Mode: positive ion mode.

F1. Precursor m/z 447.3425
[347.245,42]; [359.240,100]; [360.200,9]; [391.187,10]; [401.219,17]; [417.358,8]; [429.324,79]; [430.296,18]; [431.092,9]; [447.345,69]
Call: Ion formula probably C26H48NaO4+. This scan alone may not settle the call. Much of the strong signal is not assigned to this ion. Elutes at 19.7 min.

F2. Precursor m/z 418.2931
[119.085,38] C9H11+; [120.089,38]; [147.080,35] C10H11O+; [203.142,57] C14H19O+; [259.205,63] C18H27O+; [289.143,24] C17H21O4+; [329.244,100]; [330.247,36]; [335.255,15]; [347.253,19]
Call: Ion formula probably C25H40NO4+. This scan alone may not settle the call. Confidence 0.79. Elutes at 19.7 min.
Chance of each structure for C25H36O4 [M+NH4]+: Lenabasum, CCCCCCC(C)(C)c1cc(O)c2c(c1)OC(C)(C)C1CC=C(C(=O)O)CC21 24%; something else 76%

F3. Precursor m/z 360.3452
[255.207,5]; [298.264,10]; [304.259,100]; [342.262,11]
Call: Ion formula probably C21H46NO3+. This scan alone may not settle the call. Much of the strong signal is not assigned to this ion. Elutes at 19.8 min.

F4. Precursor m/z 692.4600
[184.000,52] C7H4O6+•; [235.110,13]; [562.446,14]; [563.311,38] C33H43N2O6+; [601.431,13] C36H59NO6+•; [619.350,37]; [632.489,20]; [662.489,16]; [674.463,65]; [675.432,100] C41H59N2O6+
Call: Ion formula probably C41H62N3O6+. This scan alone may not settle the call. Confidence 0.78. Elutes at 19.8 min.

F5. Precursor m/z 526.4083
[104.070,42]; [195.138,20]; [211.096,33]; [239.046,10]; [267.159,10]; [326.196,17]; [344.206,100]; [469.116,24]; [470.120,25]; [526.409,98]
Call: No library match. Ranked ion formulas (unconfirmed): C30H56NO6+ (75% of fragment height). If right, neutral C30H55NO6, [M+H]+. If C30H56NO6+: main product ions: 344.206 C17H30NO6+, 326.196 C17H28NO5+, 267.159 C15H23O4+, 211.096 C11H15O4+, 195.138 C12H19O2+, 104.070 C4H10NO2+. Elutes at 19.9 min.

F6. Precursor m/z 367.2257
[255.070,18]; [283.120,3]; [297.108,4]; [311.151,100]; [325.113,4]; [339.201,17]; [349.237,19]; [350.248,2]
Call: Ion formula probably C24H31O3+. This ion alone may not settle the call. Much of the strong signal is not assigned to this ion. Elutes at 20.0 min.

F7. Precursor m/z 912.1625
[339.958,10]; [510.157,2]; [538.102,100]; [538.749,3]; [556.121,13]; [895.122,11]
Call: Tentatively 3-Hydroxy-3-methylglutaryl-CoA, CC(O)(CC(=O)O)CC(=O)SCCNC(=O)CCNC(=O)C(O)C(C)(C)COP(=O)(O)OP(=O)(O)OCC1OC(n2cnc3c(N)ncnc32)C(O)C1OP(=O)(O)O (C27H44N7O20P3S, [M+H]+). Confidence 0.55. Elutes at 20.0 min.
Chance of each structure for C27H44N7O20P3S [M+H]+: 3-Hydroxy-3-methylglutaryl-CoA, CC(O)(CC(=O)O)CC(=O)SCCNC(=O)CCNC(=O)C(O)C(C)(C)COP(=O)(O)OP(=O)(O)OCC1OC(n2cnc3c(N)ncnc32)C(O)C1OP(=O)(O)O 55%; something else 45%

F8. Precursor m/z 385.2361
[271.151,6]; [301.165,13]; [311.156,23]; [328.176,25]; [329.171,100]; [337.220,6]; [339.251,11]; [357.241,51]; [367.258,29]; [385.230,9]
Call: The ion is C24H33O4+. This scan alone may not settle the call. Much of the strong signal is not assigned to this ion. Elutes at 20.0 min.

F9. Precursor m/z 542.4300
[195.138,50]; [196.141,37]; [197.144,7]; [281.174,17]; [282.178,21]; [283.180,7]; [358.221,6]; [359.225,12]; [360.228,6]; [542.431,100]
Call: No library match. No confident formula. Elutes at 20.0 min.

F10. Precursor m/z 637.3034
[147.117,3]; [184.073,12] C9H12O4+•; [239.046,3]; [259.169,7] C17H23O2+; [337.023,18]; [393.085,26] C15H23O8P2+; [469.116,14] C21H27O8P2+; [525.179,71] C25H35O8P2+; [581.242,100] C29H43O8P2+; [637.303,5] precursor
Call: Tentatively CC(C)(C)c1ccc(OP2(=O)OCC3(CO2)COP(=O)(Oc2ccc(C(C)(C)C)cc2C(C)(C)C)OC3)c(C(C)(C)C)c1 (C33H50O8P2, [M+H]+). This scan alone may not settle the call. Confidence 0.60. Elutes at 20.0 min.
Chance of each structure for C33H50O8P2 [M+H]+: CC(C)(C)c1ccc(OP2(=O)OCC3(CO2)COP(=O)(Oc2ccc(C(C)(C)C)cc2C(C)(C)C)OC3)c(C(C)(C)C)c1 60%; something else 40%

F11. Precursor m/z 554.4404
[104.070,5] C4H10NO2+; [270.279,2]; [295.190,56] C17H27O4+; [324.217,4] C18H30NO4+; [354.227,4] C19H32NO5+; [372.237,31] C19H34NO6+; [506.420,5] C31H56NO4+; [510.414,1]; [536.433,2]; [554.441,100] precursor
Call: Ion formula probably C32H60NO6+. This scan alone may not settle the call. Confidence 0.79. Elutes at 20.2 min.

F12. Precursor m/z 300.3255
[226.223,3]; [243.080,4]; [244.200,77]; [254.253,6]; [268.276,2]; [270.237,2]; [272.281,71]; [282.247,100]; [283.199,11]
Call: The ion is C19H42NO+. This scan alone may not settle the call. Much of the strong signal is not assigned to this ion. Elutes at 20.2 min.

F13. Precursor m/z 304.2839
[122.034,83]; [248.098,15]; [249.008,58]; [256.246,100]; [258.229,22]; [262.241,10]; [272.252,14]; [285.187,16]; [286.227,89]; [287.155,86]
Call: Ion formula probably C17H38NO3+. This scan alone may not settle the call. Much of the strong signal is not assigned to this ion. Elutes at 20.3 min.

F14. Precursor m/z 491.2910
[179.143,6] C12H19O+; [193.158,8] C13H21O+; [305.093,15] C16H18O4P+; [323.103,38] C16H20O5P+; [361.155,44] C20H26O4P+; [379.166,100] C20H28O5P+; [417.218,14] C24H34O4P+; [435.228,71] C24H36O5P+; [473.281,4] C28H42O4P+; [491.290,26] precursor
Call: C28H44O5P+; most likely C28H43O5P as [M+H]+. No structure assigned. Confidence 0.85. Elutes at 20.4 min.

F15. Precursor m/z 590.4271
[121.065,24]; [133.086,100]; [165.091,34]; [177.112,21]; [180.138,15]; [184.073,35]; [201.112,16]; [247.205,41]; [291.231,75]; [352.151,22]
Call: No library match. Ranked ion formulas (unconfirmed): C31H60NO9+ (89% of fragment height). Elutes at 20.5 min.

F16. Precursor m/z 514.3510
[121.065,27] C8H9O+; [133.086,48]; [165.091,45] C10H13O2+; [209.117,23] C12H17O3+; [291.231,21] C19H31O2+; [315.180,99]; [329.138,28] C19H21O5+; [385.200,46] C23H29O5+; [443.348,100] C29H47O3+; [444.352,35]
Call: C31H48NO5+; most likely C31H44O5 as [M+NH4]+. No structure assigned. Confidence 0.76. Elutes at 20.6 min.

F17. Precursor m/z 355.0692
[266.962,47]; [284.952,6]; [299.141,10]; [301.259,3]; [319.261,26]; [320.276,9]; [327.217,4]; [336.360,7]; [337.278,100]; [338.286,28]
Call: Likely siloxane background ion. This scan alone may not settle the call. Confidence 0.93. Elutes at 20.6 min.

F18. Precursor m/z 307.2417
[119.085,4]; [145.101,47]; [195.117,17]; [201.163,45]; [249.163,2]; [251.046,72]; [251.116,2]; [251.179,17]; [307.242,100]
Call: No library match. No confident formula. Precursor loses C4H8 to 251.179. Low-mass fragments fit 145.101 C11H13+. Elutes at 20.7 min.

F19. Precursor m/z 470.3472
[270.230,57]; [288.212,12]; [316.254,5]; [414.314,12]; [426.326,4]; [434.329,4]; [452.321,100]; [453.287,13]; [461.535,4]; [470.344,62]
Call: Ion formula probably C26H48NO6+. This scan alone may not settle the call. Much of the strong signal is not assigned to this ion. Elutes at 20.7 min.

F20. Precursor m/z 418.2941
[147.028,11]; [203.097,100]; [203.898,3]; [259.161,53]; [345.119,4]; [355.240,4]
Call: The ion is C25H40NO4+. This scan alone may not settle the call. Much of the strong signal is not assigned to this ion. Elutes at 20.7 min.

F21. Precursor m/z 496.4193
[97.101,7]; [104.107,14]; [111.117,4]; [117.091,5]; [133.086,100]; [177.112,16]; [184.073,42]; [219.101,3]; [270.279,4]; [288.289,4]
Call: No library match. Ranked ion formulas (unconfirmed): C30H55N3NaO+ (77% of fragment height). Low-mass fragments fit 104.107 C5H14NO+, 97.101 C7H13+. Elutes at 20.8 min.

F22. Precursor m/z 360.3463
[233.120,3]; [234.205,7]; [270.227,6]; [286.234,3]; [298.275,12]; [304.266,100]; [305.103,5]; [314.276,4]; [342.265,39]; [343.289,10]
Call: Ion formula probably C21H46NO3+. Much of the strong signal is not assigned to this ion. Elutes at 20.8 min.

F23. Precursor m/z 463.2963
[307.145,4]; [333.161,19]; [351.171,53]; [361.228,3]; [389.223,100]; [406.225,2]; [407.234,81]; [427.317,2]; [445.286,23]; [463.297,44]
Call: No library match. Ranked ion formulas (unconfirmed): C27H44O4P+ (95% of fragment height); C29H39N2O3+ (93% of fragment height). Precursor loses H2O to 445.286, C4H8 to 407.234. Elutes at 20.9 min.

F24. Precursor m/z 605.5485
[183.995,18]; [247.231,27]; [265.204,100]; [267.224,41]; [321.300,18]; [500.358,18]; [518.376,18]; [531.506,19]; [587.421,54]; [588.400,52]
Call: The ion is C39H73O4+. This scan alone may not settle the call. Much of the strong signal is not assigned to this ion. Elutes at 21.0 min.

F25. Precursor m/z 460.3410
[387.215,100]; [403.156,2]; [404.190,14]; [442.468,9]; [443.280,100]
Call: Ion formula probably C28H46NO4+. This scan alone may not settle the call. Much of the strong signal is not assigned to this ion. Elutes at 21.1 min.

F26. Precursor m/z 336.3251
[95.085,25] C7H11+; [97.101,17] C7H13+; [109.101,22] C8H13+; [114.091,11] C6H12NO+; [121.101,13] C9H13+; [123.117,17] C9H15+; [135.117,15] C10H15+; [301.288,66] C22H37+; [319.299,100] C22H39O+; [336.325,86] precursor
Call: Tentatively the lipid FA 22:2 amide (C22H41NO, [M+H]+). Confidence 0.81. Elutes at 21.1 min.

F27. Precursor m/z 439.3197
[177.091,1] C11H13O2+; [233.153,13] C15H21O2+; [327.228,1]; [353.247,2] C24H33O2+; [364.209,2]; [365.202,14]; [383.144,1]; [383.257,10] C25H35O3+; [401.302,1] C26H41O3+; [439.319,100] precursor
Call: C29H43O3+; most likely C29H42O3 as [M+H]+. No structure assigned. Confidence 0.96. Elutes at 21.1 min.
Chance of each structure for C29H42O3 [M+H]+: bis(3,5-ditert-butyl-4-hydroxyphenyl)methanone, CC(C)(C)c1cc(C(=O)c2cc(C(C)(C)C)c(O)c(C(C)(C)C)c2)cc(C(C)(C)C)c1O 24%; (2,4-ditert-butylphenyl) 3,5-ditert-butyl-4-hydroxybenzoate, CC(C)(C)c1ccc(OC(=O)c2cc(C(C)(C)C)c(O)c(C(C)(C)C)c2)c(C(C)(C)C)c1 17%; bis(2,5-ditert-butyl-4-hydroxyphenyl)methanone, CC(C)(C)c1cc(C(=O)c2cc(C(C)(C)C)c(O)cc2C(C)(C)C)c(C(C)(C)C)cc1O 5%; bis(2,6-ditert-butyl-4-hydroxyphenyl)methanone, CC(C)(C)c1cc(O)cc(C(C)(C)C)c1C(=O)c1c(C(C)(C)C)cc(O)cc1C(C)(C)C 3%; bis(2,3-ditert-butyl-4-hydroxyphenyl)methanone, CC(C)(C)c1c(O)ccc(C(=O)c2ccc(O)c(C(C)(C)C)c2C(C)(C)C)c1C(C)(C)C 3%; something else 48%

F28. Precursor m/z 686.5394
[97.101,8] C7H13+; [111.117,5] C8H15+; [117.091,10] C6H13O2+; [133.086,100] C6H13O3+; [177.112,21] C8H17O4+; [184.073,21] C9H12O4+•; [272.295,9] C17H38NO+; [298.310,8] C19H40NO+; [427.249,8]; [668.473,10]
Call: C35H76NO11+; most likely C35H72O11 as [M+NH4]+. No structure assigned. Confidence 0.74. Elutes at 21.2 min.
Chance of each structure for C35H72O11 [M+NH4]+: CCCCCCCCCCCCCCCOCCOCCOCCOCCOCCOCCOCCOCCOCCOCCO 49%; something else 51%

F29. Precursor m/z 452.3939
[97.101,7] C7H13+; [133.086,100]; [151.096,8] C6H15O4+; [177.112,16]; [239.148,25] C10H23O6+; [270.278,8]; [280.299,51]; [298.311,18]; [417.331,6]; [434.307,9]
Call: Tentatively CCCCCCCCCCCCCCOCCOCCOCCOCCOCCO or a related isomer (C24H50O6, [M+NH4]+). Confidence 0.53. Elutes at 21.2 min.
Chance of each structure for C24H50O6 [M+NH4]+: CCCCCCCCCCCCCCOCCOCCOCCOCCOCCO 53%; something else 47%

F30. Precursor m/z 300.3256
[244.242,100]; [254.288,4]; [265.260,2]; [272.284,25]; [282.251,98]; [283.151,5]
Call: Ion formula probably C19H42NO+. Much of the strong signal is not assigned to this ion. Elutes at 21.2 min.

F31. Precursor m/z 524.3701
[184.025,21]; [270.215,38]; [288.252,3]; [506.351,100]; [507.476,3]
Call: Ion formula probably C26H55NO7P+. Much of the strong signal is not assigned to this ion. Elutes at 21.3 min.

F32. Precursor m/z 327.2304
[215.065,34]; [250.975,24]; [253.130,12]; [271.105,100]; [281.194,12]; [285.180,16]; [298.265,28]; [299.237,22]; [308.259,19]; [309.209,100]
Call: Ion formula probably C22H31O2+. Much of the strong signal is not assigned to this ion. Elutes at 21.3 min.

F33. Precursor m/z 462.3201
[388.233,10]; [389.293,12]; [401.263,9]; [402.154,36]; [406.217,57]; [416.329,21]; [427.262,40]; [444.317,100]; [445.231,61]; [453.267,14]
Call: Ion formula probably C27H44NO5+. Much of the strong signal is not assigned to this ion. Elutes at 21.5 min.

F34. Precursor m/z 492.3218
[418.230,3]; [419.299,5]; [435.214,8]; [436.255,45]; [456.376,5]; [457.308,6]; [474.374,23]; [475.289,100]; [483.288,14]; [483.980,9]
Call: Ion formula probably C28H47NO4P+. This ion alone may not settle the call. Elutes at 21.5 min.

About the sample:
Organism: Homo sapiens
MS platform: LTQ Orbitrap Velos
Study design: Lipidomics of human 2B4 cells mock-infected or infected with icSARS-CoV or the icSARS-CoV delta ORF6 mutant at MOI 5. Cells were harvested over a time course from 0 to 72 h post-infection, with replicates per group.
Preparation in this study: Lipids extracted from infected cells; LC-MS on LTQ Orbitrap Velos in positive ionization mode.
This injection: material: cells; treatment: icSARS-CoV infection; time: 12 h post-infection; strain: 2B4; dose: MOI 5; method: lipidomics, positive ionization, LTQ Orbitrap Velos
Project: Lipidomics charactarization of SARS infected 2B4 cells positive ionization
